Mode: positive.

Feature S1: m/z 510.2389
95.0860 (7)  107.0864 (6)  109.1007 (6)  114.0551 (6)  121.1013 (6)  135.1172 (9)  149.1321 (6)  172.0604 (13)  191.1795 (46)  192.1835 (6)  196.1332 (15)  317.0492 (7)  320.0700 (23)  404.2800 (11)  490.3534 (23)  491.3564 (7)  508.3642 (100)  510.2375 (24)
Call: Small ions: 149.1321 C11H17+, 135.1172 C10H15+, 121.1013 C9H13+, 114.0551 C5H8NO2+, 109.1007 C8H13+, 107.0864 C8H11+, 95.0860 C7H11+. Elutes at 8.8 min.

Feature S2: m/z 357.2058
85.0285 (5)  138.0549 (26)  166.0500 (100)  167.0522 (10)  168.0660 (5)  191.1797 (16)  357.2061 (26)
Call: Ion formula probably C22H29O4+. This ion alone may not settle the call. Some main peaks are unassigned, so the spectrum may be mixed. Elutes at 8.8 min.

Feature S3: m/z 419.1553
91.0548 (8)(C7H7+)  107.0493 (100)(C7H7O+)  107.0855 (11)(C8H11+)  112.0217 (47)(C5H6NS+)  119.0857 (9)(C9H11+)  121.0646 (9)(C8H9O+)  129.0701 (10)(C10H9+)  145.0648 (14)(C10H9O+)  157.0649 (9)(C11H9O+)  171.0805 (59)(C12H11O+)  185.0960 (11)(C13H13O+)  191.1801 (11)  199.1119 (9)(C14H15O+)  209.1331 (22)  227.1431 (45)(C16H19O+)  254.1538 (13)(C17H20NO+)  401.1459 (14)(C22H26ClN2OS+ (loss of H2O))  419.1560 (97)(C22H28ClN2O2S+ (precursor))
Call: C22H28ClN2O2S+; most likely C22H27ClN2O2S as [M+H]+. No structure assigned. This scan alone may not settle the call. Confidence 0.85. Elutes at 8.8 min.

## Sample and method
Source: Smenospongia (sponge)
Sample metadata: extract: dichloromethane-methanol (1:1); setting: Florida Keys; method: C18 reversed phase, positive ESI, Bruker ImpactII Qq-TOF; material: frozen sponge tissue
Dataset: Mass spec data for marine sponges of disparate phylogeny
